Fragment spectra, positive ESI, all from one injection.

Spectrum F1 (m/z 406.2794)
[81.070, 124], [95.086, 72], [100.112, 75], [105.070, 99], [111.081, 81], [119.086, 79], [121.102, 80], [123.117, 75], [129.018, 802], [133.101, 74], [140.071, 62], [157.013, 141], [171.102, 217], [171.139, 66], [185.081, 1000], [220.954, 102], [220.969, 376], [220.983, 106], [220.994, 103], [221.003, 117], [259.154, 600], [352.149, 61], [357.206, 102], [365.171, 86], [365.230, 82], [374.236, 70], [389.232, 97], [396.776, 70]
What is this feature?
C20H40NO7+; most likely C20H36O7 as [M+NH4]+. No structure assigned. Estimated probability 0.75. RT 10.2 min.
Structure candidates for C20H36O7 [M+NH4]+, most likely first: CCCCCCOC(=O)C(O)(CC(=O)OCCCC)CC(=O)OCCCC (0.34) | 2-hydroxy-2-(2-oxo-2-tetradecoxyethyl)butanedioic acid, CCCCCCCCCCCCCCOC(=O)CC(O)(CC(=O)O)C(=O)O (0.10) | CCCCCCCOC(=O)CC(O)(CC(=O)OCCCCCCC)C(=O)O (0.04) | CCCCCCCCCOC(=O)CC(O)(CC(=O)OCCCCC)C(=O)O (0.03) | other (0.49)
Peaks: 81.070 = C6H9+ | 95.086 = C7H11+ | 105.070 = C8H9+ | 111.081 = C7H11O+ | 119.086 = C9H11+ | 121.102 = C9H13+ | 123.117 = C9H15+ | 129.018 = C5H5O4+ | 133.101 = C10H13+ | 157.013 = C6H5O5+ | 171.102 = C9H15O3+ | 171.139 = C10H19O2+ | 185.081 = C9H13O4+ | 259.154 = C13H23O5+

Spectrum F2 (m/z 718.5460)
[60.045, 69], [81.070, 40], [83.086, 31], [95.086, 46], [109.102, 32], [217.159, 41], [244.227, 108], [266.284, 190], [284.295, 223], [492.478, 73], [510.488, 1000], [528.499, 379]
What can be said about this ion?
C39H76NO10+; most likely C39H75NO10 as [M+H]+. No structure assigned. Estimated probability 0.93. RT 10.4 min.
Structure candidates for C39H75NO10 [M+H]+, most likely first: CCCCCCCCCCCCCCCC(O)C(COC1OC(C(=O)OC)C(O)C(O)C1O)NC(=O)C(O)CCCCCCCCCCCC (0.16) | other (0.84)
Peaks: 60.045 = C2H6NO+ | 81.070 = C6H9+ | 95.086 = C7H11+ | 217.159 = C15H21O+ | 244.227 = C14H30NO2+ | 266.284 = C18H36N+ | 284.295 = C18H38NO+ | 492.478 = C32H62NO2+ | 510.488 = C32H64NO3+ | 528.499 = C32H66NO4+

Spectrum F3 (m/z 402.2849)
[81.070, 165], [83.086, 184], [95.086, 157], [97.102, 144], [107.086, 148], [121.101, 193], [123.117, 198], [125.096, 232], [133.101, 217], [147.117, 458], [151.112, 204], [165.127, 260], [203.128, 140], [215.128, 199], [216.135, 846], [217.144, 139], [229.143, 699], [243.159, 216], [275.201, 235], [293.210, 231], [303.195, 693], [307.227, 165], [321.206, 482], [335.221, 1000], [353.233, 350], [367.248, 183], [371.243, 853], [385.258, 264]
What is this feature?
Precursor loses CH5N to 371.243, H2O + NH3 to 367.248. Low-mass fragments fit 165.127 C11H17O+, 151.112 C10H15O+, 147.117 C11H15+, 133.101 C10H13+, 125.096 C8H13O+, 123.117 C9H15+, 121.101 C9H13+, 107.086 C8H11+, 97.102 C7H13+, 95.086 C7H11+, 83.086 C6H11+, 81.070 C6H9+. RT 10.0 min.

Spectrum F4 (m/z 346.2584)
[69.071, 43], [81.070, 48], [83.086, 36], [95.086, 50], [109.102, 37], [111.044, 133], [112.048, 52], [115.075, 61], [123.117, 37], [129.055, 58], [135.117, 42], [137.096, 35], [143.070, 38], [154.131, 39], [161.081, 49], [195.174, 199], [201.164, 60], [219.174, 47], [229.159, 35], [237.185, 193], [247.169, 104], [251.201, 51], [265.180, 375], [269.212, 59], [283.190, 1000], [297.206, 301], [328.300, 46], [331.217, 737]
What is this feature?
C18H36NO5+; most likely C18H32O5 as [M+NH4]+. No structure assigned. Estimated probability 0.82. RT 10.1 min.
Peaks: 69.071 = C5H9+ | 81.070 = C6H9+ | 95.086 = C7H11+ | 111.044 = C6H7O2+ | 115.075 = C6H11O2+ | 129.055 = C6H9O3+ | 135.117 = C10H15+ | 161.081 = C7H13O4+ | 195.174 = C13H23O+ | 201.164 = C15H21+ | 219.174 = C15H23O+ | 237.185 = C15H25O2+ | 247.169 = C16H23O2+ (loss of C2H13NO3) | 251.201 = C16H27O2+ (loss of C2H9NO3) | 265.180 = C16H25O3+ (loss of C2H11NO2) | 269.212 = C16H29O3+ (loss of C2H7NO2) | 283.190 = C16H27O4+ (loss of C2H9NO) | 297.206 = C17H29O4+ (loss of CH7NO)

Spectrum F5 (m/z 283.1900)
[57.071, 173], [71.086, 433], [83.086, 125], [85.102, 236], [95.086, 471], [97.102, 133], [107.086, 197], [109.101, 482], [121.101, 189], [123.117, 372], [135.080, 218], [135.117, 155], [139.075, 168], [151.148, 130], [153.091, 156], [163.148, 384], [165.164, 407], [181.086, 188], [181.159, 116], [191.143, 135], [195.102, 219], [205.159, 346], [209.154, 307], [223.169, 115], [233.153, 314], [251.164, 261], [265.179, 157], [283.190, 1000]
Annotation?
C16H27O4+; most likely C16H26O4 as [M+H]+. No structure assigned. Estimated probability 0.84. RT 9.6 min.
Peaks: 57.071 = C4H9+ | 71.086 = C5H11+ | 83.086 = C6H11+ | 85.102 = C6H13+ | 95.086 = C7H11+ | 97.102 = C7H13+ | 107.086 = C8H11+ | 109.101 = C8H13+ | 121.101 = C9H13+ | 123.117 = C9H15+ | 135.080 = C9H11O+ | 135.117 = C10H15+ | 139.075 = C8H11O2+ | 151.148 = C11H19+ | 153.091 = C9H13O2+ | 163.148 = C12H19+ | 165.164 = C12H21+ | 181.086 = C10H13O3+ | 181.159 = C12H21O+ | 191.143 = C13H19O+ (loss of C3H8O3) | 195.102 = C11H15O3+ (loss of C5H12O) | 205.159 = C14H21O+ (loss of C2H6O3) | 209.154 = C13H21O2+ (loss of C3H6O2) | 223.169 = C14H23O2+ (loss of C2H4O2) | 233.153 = C15H21O2+ (loss of CH6O2) | 251.164 = C15H23O3+ (loss of CH4O) | 265.179 = C16H25O3+ (loss of H2O) | 283.190 = precursor

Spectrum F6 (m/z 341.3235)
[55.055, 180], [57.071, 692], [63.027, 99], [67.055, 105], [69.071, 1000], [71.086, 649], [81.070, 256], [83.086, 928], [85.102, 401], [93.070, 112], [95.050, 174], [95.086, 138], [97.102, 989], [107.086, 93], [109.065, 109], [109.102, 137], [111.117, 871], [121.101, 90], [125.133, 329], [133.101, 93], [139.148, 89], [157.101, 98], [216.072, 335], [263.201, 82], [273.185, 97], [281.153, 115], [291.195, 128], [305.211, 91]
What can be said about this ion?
Best ion formula, uncertain: C22H45S+. Estimated probability 0.63. RT 9.8 min.
Structure candidates, most likely first: 1-ethylsulfanyl-3,7,11,15-tetramethylhexadec-2-ene, CCSCC=C(C)CCCC(C)CCCC(C)CCCC(C)C as [M+H]+ (0.11) | CC(=CC[S+](C)C)CCCC(C)CCCC(C)CCCC(C)C as [M]+ (0.07) | other (0.82)
Peaks: 55.055 = C4H7+ | 57.071 = C4H9+ | 63.027 = C2H7S+ | 67.055 = C5H7+ | 69.071 = C5H9+ | 71.086 = C5H11+ | 81.070 = C6H9+ | 83.086 = C6H11+ | 85.102 = C6H13+ | 95.086 = C7H11+ | 97.102 = C7H13+ | 109.102 = C8H13+ | 111.117 = C8H15+ | 125.133 = C9H17+ | 139.148 = C10H19+

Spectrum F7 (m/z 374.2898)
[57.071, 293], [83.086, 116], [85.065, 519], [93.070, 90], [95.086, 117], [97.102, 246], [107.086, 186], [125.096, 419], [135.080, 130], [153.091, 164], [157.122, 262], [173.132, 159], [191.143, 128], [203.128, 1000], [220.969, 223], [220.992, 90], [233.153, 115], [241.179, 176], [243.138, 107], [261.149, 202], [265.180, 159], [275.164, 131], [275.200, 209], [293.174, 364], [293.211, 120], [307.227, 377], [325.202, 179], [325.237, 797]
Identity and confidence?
Tentatively 10-decanoyloxy-10-oxodecanoic acid, CCCCCCCCCC(=O)OC(=O)CCCCCCCCC(=O)O or a related isomer (C20H36O5, [M+NH4]+). Estimated probability 0.50. RT 9.8 min.
Structure candidates for C20H36O5 [M+NH4]+, most likely first: 10-decanoyloxy-10-oxodecanoic acid, CCCCCCCCCC(=O)OC(=O)CCCCCCCCC(=O)O (0.18) | other (0.82)
Peaks: 57.071 = C4H9+ | 83.086 = C6H11+ | 85.065 = C5H9O+ | 93.070 = C7H9+ | 95.086 = C7H11+ | 97.102 = C7H13+ | 107.086 = C8H11+ | 125.096 = C8H13O+ | 135.080 = C9H11O+ | 153.091 = C9H13O2+ | 157.122 = C9H17O2+ | 173.132 = C13H17+ | 191.143 = C13H19O+ | 203.128 = C10H19O4+ | 241.179 = C14H25O3+ | 275.200 = C18H27O2+ (loss of C2H13NO3) | 293.211 = C18H29O3+ (loss of C2H11NO2) | 307.227 = C19H31O3+ (loss of CH9NO2) | 325.237 = C19H33O4+ (loss of CH7NO)

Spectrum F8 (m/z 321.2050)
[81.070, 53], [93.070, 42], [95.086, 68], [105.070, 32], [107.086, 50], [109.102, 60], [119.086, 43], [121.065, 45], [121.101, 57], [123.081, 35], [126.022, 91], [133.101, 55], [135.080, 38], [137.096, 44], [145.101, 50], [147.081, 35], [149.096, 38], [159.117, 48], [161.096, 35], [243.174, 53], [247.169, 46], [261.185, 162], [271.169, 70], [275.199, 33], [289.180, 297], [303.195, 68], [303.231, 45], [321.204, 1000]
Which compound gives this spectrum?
Precursor loses H2O to 303.195, CH4O to 289.180, CH2O2 to 275.199, C2H4O2 to 261.185. Low-mass fragments fit 159.117 C12H15+, 145.101 C11H13+, 137.096 C9H13O+, 135.080 C9H11O+, 133.101 C10H13+, 123.081 C8H11O+, 121.101 C9H13+, 121.065 C8H9O+, 119.086 C9H11+, 109.102 C8H13+, 107.086 C8H11+, 105.070 C8H9+, 95.086 C7H11+, 93.070 C7H9+, 81.070 C6H9+. RT 9.9 min.

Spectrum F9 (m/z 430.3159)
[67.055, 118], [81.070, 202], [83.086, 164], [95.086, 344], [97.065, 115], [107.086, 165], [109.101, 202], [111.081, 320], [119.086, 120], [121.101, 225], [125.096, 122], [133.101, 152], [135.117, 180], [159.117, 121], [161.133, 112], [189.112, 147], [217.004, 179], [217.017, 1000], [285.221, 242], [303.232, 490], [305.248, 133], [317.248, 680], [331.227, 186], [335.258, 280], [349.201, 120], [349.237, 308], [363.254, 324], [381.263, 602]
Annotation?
C23H44NO6+; most likely C23H40O6 as [M+NH4]+. No structure assigned. Estimated probability 0.93. RT 10.0 min.
Peaks: 67.055 = C5H7+ | 81.070 = C6H9+ | 83.086 = C6H11+ | 95.086 = C7H11+ | 97.065 = C6H9O+ | 107.086 = C8H11+ | 109.101 = C8H13+ | 111.081 = C7H11O+ | 119.086 = C9H11+ | 121.101 = C9H13+ | 125.096 = C8H13O+ | 133.101 = C10H13+ | 135.117 = C10H15+ | 159.117 = C12H15+ | 161.133 = C12H17+ | 189.112 = C9H17O4+ | 285.221 = C20H29O+ | 303.232 = C20H31O2+ | 305.248 = C20H33O2+ | 317.248 = C21H33O2+ | 331.227 = C21H31O3+ (loss of C2H13NO3) | 335.258 = C21H35O3+ (loss of C2H9NO3) | 349.237 = C21H33O4+ (loss of C2H11NO2) | 363.254 = C22H35O4+ (loss of CH9NO2)

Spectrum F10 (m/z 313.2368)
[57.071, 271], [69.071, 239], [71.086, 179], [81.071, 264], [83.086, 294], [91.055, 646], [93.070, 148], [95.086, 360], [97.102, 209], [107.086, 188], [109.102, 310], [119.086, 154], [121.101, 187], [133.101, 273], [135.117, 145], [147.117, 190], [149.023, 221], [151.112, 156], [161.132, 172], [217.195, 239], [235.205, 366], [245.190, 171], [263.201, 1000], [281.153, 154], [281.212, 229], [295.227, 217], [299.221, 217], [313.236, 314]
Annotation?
Tentatively the lipid FA 17:2;O2 methyl ester (C18H32O4, [M+H]+). Estimated probability 0.52. RT 10.2 min.
Peaks: 57.071 = C4H9+ | 69.071 = C5H9+ | 71.086 = C5H11+ | 81.071 = C6H9+ | 83.086 = C6H11+ | 91.055 = C7H7+ | 93.070 = C7H9+ | 95.086 = C7H11+ | 97.102 = C7H13+ | 107.086 = C8H11+ | 109.102 = C8H13+ | 119.086 = C9H11+ | 121.101 = C9H13+ | 133.101 = C10H13+ | 135.117 = C10H15+ | 147.117 = C11H15+ | 151.112 = C10H15O+ | 161.132 = C12H17+ | 217.195 = C16H25+ (loss of C2H8O4) | 235.205 = C16H27O+ (loss of C2H6O3) | 245.190 = C17H25O+ (loss of CH8O3) | 263.201 = C17H27O2+ (loss of CH6O2) | 281.212 = C17H29O3+ (loss of CH4O) | 295.227 = C18H31O3+ (loss of H2O) | 299.221 = C17H31O4+ (loss of CH2) | 313.236 = precursor

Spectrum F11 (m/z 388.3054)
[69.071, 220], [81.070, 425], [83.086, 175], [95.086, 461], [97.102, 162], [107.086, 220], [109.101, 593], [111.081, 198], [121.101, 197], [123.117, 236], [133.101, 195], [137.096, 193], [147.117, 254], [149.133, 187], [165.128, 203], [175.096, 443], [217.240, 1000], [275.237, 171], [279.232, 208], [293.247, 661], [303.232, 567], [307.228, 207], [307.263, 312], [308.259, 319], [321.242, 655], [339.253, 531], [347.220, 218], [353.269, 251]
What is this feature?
The ion is C21H42NO5+. Estimated probability 0.96. RT 10.3 min.
Peaks: 69.071 = C5H9+ | 81.070 = C6H9+ | 83.086 = C6H11+ | 95.086 = C7H11+ | 97.102 = C7H13+ | 107.086 = C8H11+ | 109.101 = C8H13+ | 111.081 = C7H11O+ | 121.101 = C9H13+ | 123.117 = C9H15+ | 133.101 = C10H13+ | 137.096 = C9H13O+ | 147.117 = C11H15+ | 149.133 = C11H17+ | 165.128 = C11H17O+ | 175.096 = C8H15O4+ | 275.237 = C19H31O+ | 279.232 = C18H31O2+ | 293.247 = C19H33O2+ (loss of C2H9NO3) | 303.232 = C20H31O2+ (loss of CH11NO3) | 307.228 = C19H31O3+ (loss of C2H11NO2) | 307.263 = C20H35O2+ (loss of CH7NO3) | 308.259 = C19H34NO2+ (loss of C2H8O3) | 321.242 = C20H33O3+ (loss of CH9NO2) | 353.269 = C21H37O4+ (loss of H2O + NH3)

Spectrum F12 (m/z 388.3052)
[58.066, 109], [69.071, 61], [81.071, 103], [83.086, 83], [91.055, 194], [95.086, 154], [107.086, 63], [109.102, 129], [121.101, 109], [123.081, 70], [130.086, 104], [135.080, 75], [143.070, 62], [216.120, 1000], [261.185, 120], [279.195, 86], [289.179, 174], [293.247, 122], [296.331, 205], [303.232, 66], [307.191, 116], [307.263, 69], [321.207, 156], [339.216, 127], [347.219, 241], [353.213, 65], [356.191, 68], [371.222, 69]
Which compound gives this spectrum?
Best ion formula, uncertain: C21H42NO5+. RT 10.1 min.

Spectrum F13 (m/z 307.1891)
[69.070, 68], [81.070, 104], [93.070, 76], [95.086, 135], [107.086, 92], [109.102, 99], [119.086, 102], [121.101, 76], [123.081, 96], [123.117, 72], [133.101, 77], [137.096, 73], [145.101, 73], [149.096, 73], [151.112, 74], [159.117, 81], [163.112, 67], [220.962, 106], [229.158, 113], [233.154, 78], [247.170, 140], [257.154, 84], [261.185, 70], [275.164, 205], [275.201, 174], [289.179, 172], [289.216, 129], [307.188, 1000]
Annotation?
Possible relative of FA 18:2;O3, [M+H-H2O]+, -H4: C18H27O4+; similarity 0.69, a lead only. Precursor loses H2O to 289.179, CH4O to 275.164, CH2O2 to 261.185, C2H4O2 to 247.170. Low-mass fragments fit 159.117 C12H15+, 151.112 C10H15O+, 149.096 C10H13O+, 145.101 C11H13+, 137.096 C9H13O+, 133.101 C10H13+, 123.117 C9H15+, 123.081 C8H11O+, 121.101 C9H13+, 119.086 C9H11+, 109.102 C8H13+, 107.086 C8H11+, 95.086 C7H11+, 93.070 C7H9+, 81.070 C6H9+, 69.070 C5H9+. RT 9.8 min.

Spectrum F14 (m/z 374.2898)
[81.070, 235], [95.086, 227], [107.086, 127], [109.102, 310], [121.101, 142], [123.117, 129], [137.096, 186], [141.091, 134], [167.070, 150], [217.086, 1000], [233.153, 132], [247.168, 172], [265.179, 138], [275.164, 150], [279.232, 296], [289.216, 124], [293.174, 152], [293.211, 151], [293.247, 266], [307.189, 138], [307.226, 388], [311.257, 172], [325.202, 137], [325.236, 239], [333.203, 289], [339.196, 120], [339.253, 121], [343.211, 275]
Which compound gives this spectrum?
C20H40NO5+; most likely C20H36O5 as [M+NH4]+. No structure assigned. Estimated probability 0.85. RT 9.9 min.
Peaks: 81.070 = C6H9+ | 95.086 = C7H11+ | 107.086 = C8H11+ | 109.102 = C8H13+ | 121.101 = C9H13+ | 123.117 = C9H15+ | 137.096 = C9H13O+ | 141.091 = C8H13O2+ | 167.070 = C9H11O3+ | 279.232 = C18H31O2+ (loss of C2H9NO3) | 289.216 = C19H29O2+ (loss of CH11NO3) | 293.211 = C18H29O3+ (loss of C2H11NO2) | 293.247 = C19H33O2+ (loss of CH7NO3) | 307.226 = C19H31O3+ (loss of CH9NO2) | 339.253 = C20H35O4+ (loss of H2O + NH3)

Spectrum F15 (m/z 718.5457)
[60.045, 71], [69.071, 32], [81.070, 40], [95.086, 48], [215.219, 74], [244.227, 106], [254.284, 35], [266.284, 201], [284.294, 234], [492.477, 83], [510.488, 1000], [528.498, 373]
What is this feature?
C39H76NO10+; most likely C39H75NO10 as [M+H]+. No structure assigned. Class: Sphingolipids. Estimated probability 0.93. RT 10.3 min.
Structure candidates for C39H75NO10 [M+H]+, most likely first: CCCCCCCCCCCCCCCC(O)C(COC1OC(C(=O)OC)C(O)C(O)C1O)NC(=O)C(O)CCCCCCCCCCCC (0.16) | other (0.84)
Peaks: 60.045 = C2H6NO+ | 81.070 = C6H9+ | 95.086 = C7H11+ | 244.227 = C14H30NO2+ | 266.284 = C18H36N+ | 284.294 = C18H38NO+ | 492.477 = C32H62NO2+ | 510.488 = C32H64NO3+ | 528.498 = C32H66NO4+

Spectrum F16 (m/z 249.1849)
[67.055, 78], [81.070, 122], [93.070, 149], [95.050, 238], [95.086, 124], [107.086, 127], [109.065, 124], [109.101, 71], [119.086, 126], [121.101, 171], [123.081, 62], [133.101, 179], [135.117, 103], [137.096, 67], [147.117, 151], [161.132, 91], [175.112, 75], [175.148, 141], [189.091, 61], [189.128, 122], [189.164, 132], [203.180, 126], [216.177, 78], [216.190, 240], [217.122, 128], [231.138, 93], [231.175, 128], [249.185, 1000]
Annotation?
The ion is C16H25O2+. Estimated probability 1.00. RT 9.7 min.
Peaks: 67.055 = C5H7+ | 81.070 = C6H9+ | 93.070 = C7H9+ | 95.050 = C6H7O+ | 95.086 = C7H11+ | 107.086 = C8H11+ | 109.065 = C7H9O+ | 109.101 = C8H13+ | 119.086 = C9H11+ | 121.101 = C9H13+ | 123.081 = C8H11O+ | 133.101 = C10H13+ | 135.117 = C10H15+ | 137.096 = C9H13O+ | 147.117 = C11H15+ | 161.132 = C12H17+ (loss of C4H8O2) | 175.112 = C12H15O+ (loss of C4H10O) | 175.148 = C13H19+ (loss of C3H6O2) | 189.128 = C13H17O+ (loss of C3H8O) | 189.164 = C14H21+ (loss of C2H4O2) | 203.180 = C15H23+ (loss of CH2O2) | 231.175 = C16H23O+ (loss of H2O) | 249.185 = precursor

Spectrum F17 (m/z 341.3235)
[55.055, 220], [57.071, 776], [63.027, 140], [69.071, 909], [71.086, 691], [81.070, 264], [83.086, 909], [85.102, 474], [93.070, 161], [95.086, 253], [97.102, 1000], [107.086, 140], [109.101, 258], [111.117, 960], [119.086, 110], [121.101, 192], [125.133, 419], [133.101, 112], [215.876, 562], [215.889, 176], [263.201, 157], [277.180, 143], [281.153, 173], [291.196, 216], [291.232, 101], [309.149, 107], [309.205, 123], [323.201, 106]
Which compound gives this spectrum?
Best ion formula, uncertain: C22H45S+. Estimated probability 0.63. RT 10.0 min.
Structure candidates, most likely first: 1-ethylsulfanyl-3,7,11,15-tetramethylhexadec-2-ene, CCSCC=C(C)CCCC(C)CCCC(C)CCCC(C)C as [M+H]+ (0.10) | CC(=CC[S+](C)C)CCCC(C)CCCC(C)CCCC(C)C as [M]+ (0.07) | other (0.83)
Peaks: 55.055 = C4H7+ | 57.071 = C4H9+ | 63.027 = C2H7S+ | 69.071 = C5H9+ | 71.086 = C5H11+ | 81.070 = C6H9+ | 83.086 = C6H11+ | 85.102 = C6H13+ | 95.086 = C7H11+ | 97.102 = C7H13+ | 109.101 = C8H13+ | 111.117 = C8H15+ | 125.133 = C9H17+

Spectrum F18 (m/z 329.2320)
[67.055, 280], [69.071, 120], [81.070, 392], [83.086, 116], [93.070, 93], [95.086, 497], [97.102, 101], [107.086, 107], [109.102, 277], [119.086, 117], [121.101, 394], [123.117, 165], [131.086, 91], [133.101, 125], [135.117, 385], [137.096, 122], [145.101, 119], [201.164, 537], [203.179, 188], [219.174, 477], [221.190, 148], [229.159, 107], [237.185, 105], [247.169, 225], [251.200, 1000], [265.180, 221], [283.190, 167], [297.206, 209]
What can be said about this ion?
C18H33O5+; most likely C18H32O5 as [M+H]+. No structure assigned. Estimated probability 0.90. RT 9.9 min.
Peaks: 67.055 = C5H7+ | 69.071 = C5H9+ | 81.070 = C6H9+ | 83.086 = C6H11+ | 93.070 = C7H9+ | 95.086 = C7H11+ | 97.102 = C7H13+ | 107.086 = C8H11+ | 109.102 = C8H13+ | 119.086 = C9H11+ | 121.101 = C9H13+ | 123.117 = C9H15+ | 131.086 = C10H11+ | 133.101 = C10H13+ | 135.117 = C10H15+ | 137.096 = C9H13O+ | 145.101 = C11H13+ | 201.164 = C15H21+ | 203.179 = C15H23+ | 219.174 = C15H23O+ | 221.190 = C15H25O+ | 229.159 = C16H21O+ | 237.185 = C15H25O2+ (loss of C3H8O3) | 247.169 = C16H23O2+ (loss of C2H10O3) | 251.200 = C16H27O2+ (loss of C2H6O3) | 265.180 = C16H25O3+ (loss of C2H8O2) | 283.190 = C16H27O4+ (loss of C2H6O) | 297.206 = C17H29O4+ (loss of CH4O)

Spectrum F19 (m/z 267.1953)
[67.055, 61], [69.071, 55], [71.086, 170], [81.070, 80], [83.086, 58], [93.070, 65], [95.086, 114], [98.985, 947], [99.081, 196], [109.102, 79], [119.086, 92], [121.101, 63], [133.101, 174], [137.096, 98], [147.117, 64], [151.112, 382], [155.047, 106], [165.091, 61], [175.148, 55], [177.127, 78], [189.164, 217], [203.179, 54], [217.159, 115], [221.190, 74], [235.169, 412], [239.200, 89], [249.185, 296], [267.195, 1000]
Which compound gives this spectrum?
The ion is C16H27O3+. Estimated probability 0.99. RT 9.8 min.
Peaks: 67.055 = C5H7+ | 69.071 = C5H9+ | 71.086 = C5H11+ | 81.070 = C6H9+ | 83.086 = C6H11+ | 93.070 = C7H9+ | 95.086 = C7H11+ | 99.081 = C6H11O+ | 109.102 = C8H13+ | 119.086 = C9H11+ | 121.101 = C9H13+ | 133.101 = C10H13+ | 137.096 = C9H13O+ | 147.117 = C11H15+ | 151.112 = C10H15O+ | 165.091 = C10H13O2+ | 175.148 = C13H19+ (loss of C3H8O3) | 177.127 = C12H17O+ (loss of C4H10O2) | 189.164 = C14H21+ (loss of C2H6O3) | 203.179 = C15H23+ (loss of CH2O2 + H2O) | 217.159 = C15H21O+ (loss of CH6O2) | 221.190 = C15H25O+ (loss of CH2O2) | 235.169 = C15H23O2+ (loss of CH4O) | 239.200 = C15H27O2+ (loss of CO) | 249.185 = C16H25O2+ (loss of H2O) | 267.195 = precursor

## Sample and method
Source given for the study: environmental samples
Sample: extract: PPL solid-phase extraction; method: laboratory 8; material: algae extract 15% in marine DOM
Study: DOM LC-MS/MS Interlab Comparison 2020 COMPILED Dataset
